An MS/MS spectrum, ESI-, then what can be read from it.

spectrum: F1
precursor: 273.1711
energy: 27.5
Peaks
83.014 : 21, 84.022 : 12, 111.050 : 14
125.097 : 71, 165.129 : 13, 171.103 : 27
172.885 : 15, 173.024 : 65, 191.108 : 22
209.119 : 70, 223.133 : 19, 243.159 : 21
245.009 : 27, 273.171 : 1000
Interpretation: Best ion formula, uncertain: C14H25O5-.
Peak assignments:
m/z 273.171 precursor
m/z 223.133 C13H19O3- loss of CH6O2
m/z 209.119 C12H17O3- loss of C2H8O2
m/z 191.108 C12H15O2- loss of C2H10O3
m/z 171.103 C9H15O3-
m/z 165.129 C11H17O-
m/z 125.097 C8H13O-
m/z 83.014 C4H3O2-

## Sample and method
Species named by the depositors: Cercis glabra
Mass spectrometer: Q Exactive
Title: Reference metabolome of Cercis glabra, several tissues, redundant spectra removed
